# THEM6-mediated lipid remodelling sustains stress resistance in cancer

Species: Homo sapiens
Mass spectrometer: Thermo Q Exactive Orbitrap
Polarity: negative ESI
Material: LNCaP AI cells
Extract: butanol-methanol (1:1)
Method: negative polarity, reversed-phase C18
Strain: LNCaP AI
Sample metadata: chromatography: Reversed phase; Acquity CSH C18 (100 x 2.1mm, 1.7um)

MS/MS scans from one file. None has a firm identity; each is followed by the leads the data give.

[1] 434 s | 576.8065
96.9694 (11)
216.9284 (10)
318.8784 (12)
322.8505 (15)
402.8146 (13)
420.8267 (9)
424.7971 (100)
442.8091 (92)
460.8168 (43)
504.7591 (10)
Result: Likely inorganic or metal-containing ion.

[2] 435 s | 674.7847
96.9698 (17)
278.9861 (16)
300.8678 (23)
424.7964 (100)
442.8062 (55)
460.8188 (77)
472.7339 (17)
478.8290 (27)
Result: Likely inorganic or metal-containing ion.

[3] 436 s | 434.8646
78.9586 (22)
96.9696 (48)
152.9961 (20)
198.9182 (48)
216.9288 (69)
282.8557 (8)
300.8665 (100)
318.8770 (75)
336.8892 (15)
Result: Likely inorganic or metal-containing ion.

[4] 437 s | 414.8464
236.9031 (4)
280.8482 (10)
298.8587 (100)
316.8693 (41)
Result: Likely inorganic or metal-containing ion.

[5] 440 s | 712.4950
91.0973 (3)
103.9447 (3)
120.1062 (4)
253.2181 (40) C16H29O2-
279.2335 (100) C18H31O2-
462.0341 (4)
Result: C39H71NO8P-; most likely C39H72NO8P as [M-H]-. No structure assigned. Likely class: Glycerophospholipids.

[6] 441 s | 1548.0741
107.3778 (3)
267.7514 (5)
268.9698 (5) C6H6O10P-
281.2487 (100) C18H33O2-
303.1696 (5)
310.1641 (5)
364.8394 (6)
381.9852 (5)
773.5381 (43)
Result: Tentative composition C84H157O20P2-.

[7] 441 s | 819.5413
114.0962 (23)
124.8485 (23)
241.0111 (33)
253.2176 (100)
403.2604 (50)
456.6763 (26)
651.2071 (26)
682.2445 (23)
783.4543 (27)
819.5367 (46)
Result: Probably PI O-34:2, C43H81O12P, as [M-H]-.

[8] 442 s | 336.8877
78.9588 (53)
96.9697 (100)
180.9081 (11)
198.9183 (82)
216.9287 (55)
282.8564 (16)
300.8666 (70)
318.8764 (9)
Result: Likely inorganic or metal-containing ion.

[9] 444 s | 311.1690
53.9955 (1)
70.0067 (1)
79.0738 (1)
79.0788 (1)
83.0773 (1)
134.9799 (1)
183.0124 (3) C8H7O3S-
311.1691 (100) C17H27O3S- (precursor)
Result: Tentatively C11-LAS, CCCCCCC(CCCC)c1ccc(S(=O)(=O)O)cc1 or a related isomer (C17H28O3S, [M-H]-).
Chance of each structure for C17H28O3S [M-H]-: C11-LAS, CCCCCCC(CCCC)c1ccc(S(=O)(=O)O)cc1 16%; 4-undecan-3-ylbenzenesulfonic acid, CCCCCCCCC(CC)c1ccc(S(=O)(=O)O)cc1 5%; something else 79%

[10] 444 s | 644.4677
281.2489 (100) C18H33O2-
282.2537 (3)
380.2211 (7) C17H35NO6P-
644.4681 (6) C35H67NO7P- (precursor)
Result: Tentatively the lipid PE O-30:2 (C35H68NO7P, [M-H]-).

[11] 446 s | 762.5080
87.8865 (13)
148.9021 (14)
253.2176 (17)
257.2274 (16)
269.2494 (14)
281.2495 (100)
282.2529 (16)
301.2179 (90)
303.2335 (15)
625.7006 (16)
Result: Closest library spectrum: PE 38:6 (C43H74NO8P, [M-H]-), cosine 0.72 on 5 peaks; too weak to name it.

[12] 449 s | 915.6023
205.1603 (24) C14H21O-
259.1692 (7)
277.1812 (100) C17H25O3-
389.2346 (60) C23H33O5-
437.2551 (8) C24H37O7-
479.2669 (16) C26H39O8-
607.4008 (48) C38H55O6-
697.4339 (27) C41H61O9-
821.3069 (4)
915.6047 (51) C56H83O10- (precursor)
Result: [M-H]- of C56H84O10; best candidate, uncertain: CC(C)(C)c1cc(CCC(=O)OCC(CO)(COC(=O)CCc2cc(C(C)(C)C)c(O)c(C(C)(C)C)c2)COC(=O)CCc2cc(C(C)(C)C)c(O)c(C(C)(C)C)c2)cc(C(C)(C)C)c1O. Likely class: Benzene and substituted derivatives.
Chance of each structure for C56H84O10 [M-H]-: CC(C)(C)c1cc(CCC(=O)OCC(CO)(COC(=O)CCc2cc(C(C)(C)C)c(O)c(C(C)(C)C)c2)COC(=O)CCc2cc(C(C)(C)C)c(O)c(C(C)(C)C)c2)cc(C(C)(C)C)c1O 62%; something else 38%

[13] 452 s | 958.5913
78.9588 (37) O3P-
96.9696 (100) H2O4P-
424.3377 (4)
498.8719 (4)
918.7061 (3)
924.2582 (4)
956.8424 (3)
Result: Tentative composition C46H89NO17P-.
Chance of each structure for C46H90NO17P [M-H]-: MIPC t18:0/16:0, CCCCCCCCCCCCCCCC(=O)NC(COP(=O)(O)OC1C(O)C(O)C(O)C(O)C1OC1OC(CO)C(O)C(O)C1O)C(O)C(O)CCCCCCCCCCCCCC 16%; MIPC d18:0/16:0, CCCCCCCCCCCCCCCC(O)C(COP(=O)(O)OC1C(O)C(O)C(O)C(O)C1OC1OC(CO)C(O)C(O)C1O)NC(=O)C(O)CCCCCCCCCCCCCC 5%; MIPC t20:0/14:0, CCCCCCCCCCCCCCCCC(O)C(O)C(COP(=O)(O)OC1C(O)C(O)C(O)C(O)C1OC1OC(CO)C(O)C(O)C1O)NC(=O)CCCCCCCCCCCCC 4%; something else 75%

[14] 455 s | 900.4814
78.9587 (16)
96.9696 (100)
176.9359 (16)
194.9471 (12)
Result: Reads as salt cluster ion (CH6O10Cl11P2Na12-).

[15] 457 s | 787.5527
189.1762 (3)
244.1695 (3)
281.2487 (93) C18H33O2-
295.2643 (100) C19H35O2-
303.3450 (4)
452.2213 (4)
612.9025 (4)
706.5588 (4)
787.5546 (14) C43H80O10P- (precursor)
Result: Tentative composition C43H80O10P-.

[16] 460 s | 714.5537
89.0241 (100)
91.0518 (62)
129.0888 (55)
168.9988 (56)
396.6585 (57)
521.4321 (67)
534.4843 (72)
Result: Tentatively the lipid HexCer 34:1;O3 (C40H77NO9, [M-H]-).

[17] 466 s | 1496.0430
152.9961 (7) C3H6O5P-
255.2331 (39) C16H31O2-
281.2488 (100) C18H33O2-
391.2266 (5)
483.2763 (4)
747.5210 (89)
Result: Tentative composition C80H153O20P2-.

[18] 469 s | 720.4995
140.0118 (6) C2H7NO4P-
188.2371 (4)
257.2274 (26) C19H29-
301.2176 (100) C20H29O2-
317.7418 (5)
418.2757 (5)
436.2835 (26) C21H43NO6P-
540.6572 (5)
639.2055 (5)
720.5011 (19) C41H71NO7P- (precursor)
Result: Tentatively the lipid PE O-36:6 (C41H72NO7P, [M-H]-).

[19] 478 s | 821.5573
78.9588 (9) O3P-
100.9467 (4)
147.8109 (5)
241.0120 (41) C6H10O8P-
255.2328 (79) C16H31O2-
358.3657 (6)
403.2618 (69) C21H40O5P-
565.3149 (9) C27H50O10P-
821.5590 (100) C43H82O12P- (precursor)
Result: Probably PI O-34:1, C43H83O12P, as [M-H]-.

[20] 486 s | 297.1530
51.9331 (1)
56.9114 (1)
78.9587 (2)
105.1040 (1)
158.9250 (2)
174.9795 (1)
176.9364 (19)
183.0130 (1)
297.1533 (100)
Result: Likely inorganic or metal-containing ion.

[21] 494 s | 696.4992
78.9588 (3)
251.2016 (4) C16H27O2-
277.2174 (100) C18H29O2-
305.2497 (10) C20H33O2-
436.2838 (10) C21H43NO6P-
696.4969 (8) C39H71NO7P- (precursor)
Result: C39H71NO7P-; most likely C39H72NO7P as [M-H]-. No structure assigned. Likely class: Glycerophospholipids.

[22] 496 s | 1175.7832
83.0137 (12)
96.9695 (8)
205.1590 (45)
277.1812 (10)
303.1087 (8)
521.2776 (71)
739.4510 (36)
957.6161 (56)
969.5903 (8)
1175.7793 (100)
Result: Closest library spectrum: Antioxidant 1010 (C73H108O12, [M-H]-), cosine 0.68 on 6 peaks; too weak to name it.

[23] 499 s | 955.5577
96.9699 (11) H2O4P-
152.9954 (11)
241.0121 (20)
283.2635 (57) C18H35O2-
305.2488 (47) C20H33O2-
520.2116 (10)
534.0827 (10)
660.3087 (10)
854.5710 (10)
887.5723 (100)
Result: Ion formula C48H85NaO15P-; adduct and structure open. Likely class: Glycerophospholipids. Another ion of the same compound would help confirm this.

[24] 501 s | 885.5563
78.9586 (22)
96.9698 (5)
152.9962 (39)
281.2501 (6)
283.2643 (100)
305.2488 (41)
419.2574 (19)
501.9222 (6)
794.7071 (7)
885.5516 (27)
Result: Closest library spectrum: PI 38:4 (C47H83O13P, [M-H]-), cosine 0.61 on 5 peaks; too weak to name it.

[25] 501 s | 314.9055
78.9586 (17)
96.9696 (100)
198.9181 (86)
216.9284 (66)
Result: Likely inorganic or metal-containing ion.

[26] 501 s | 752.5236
141.9559 (6)
171.1361 (7)
267.2318 (7)
281.2489 (49) C18H33O2-
291.2333 (100) C19H31O2-
303.2352 (11)
305.2498 (22) C20H33O2-
697.4725 (6)
731.0459 (6)
Result: C42H75NO8P-; most likely C42H76NO8P as [M-H]-. No structure assigned. A better scan would help confirm this.

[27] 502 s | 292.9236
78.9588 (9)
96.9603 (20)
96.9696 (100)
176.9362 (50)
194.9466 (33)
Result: Likely inorganic or metal-containing ion.

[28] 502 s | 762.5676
84.0459 (4)
91.0858 (4)
227.2020 (9) C14H27O2-
253.2175 (100) C16H29O2-
254.2201 (5)
281.2480 (7) C18H33O2-
304.9672 (5)
466.3317 (8) C23H49NO6P-
702.5452 (26) C39H77NO7P- loss of C2H4O2
Result: Tentatively the lipid PC O-32:1 (C40H80NO7P, [M+HCOO]-).

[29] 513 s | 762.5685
125.8914 (4)
253.2176 (100) C16H29O2-
255.2308 (5)
283.2673 (6)
419.2469 (5)
449.7760 (4)
466.3304 (7) C23H49NO6P-
702.5442 (18) C39H77NO7P- loss of C2H4O2
716.3220 (5)
746.7288 (5)
Result: Tentatively the lipid PC O-32:1 (C40H80NO7P, [M+HCOO]-).

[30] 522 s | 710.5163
216.9114 (4)
291.2339 (100) C19H31O2-
305.2484 (21) C20H33O2-
354.2427 (5)
395.9607 (4)
418.2738 (5) C21H41NO5P-
436.2838 (8) C21H43NO6P-
491.2031 (4)
542.4304 (4)
710.5159 (5) C40H73NO7P- (precursor)
Result: Tentative composition C40H73NO7P-.
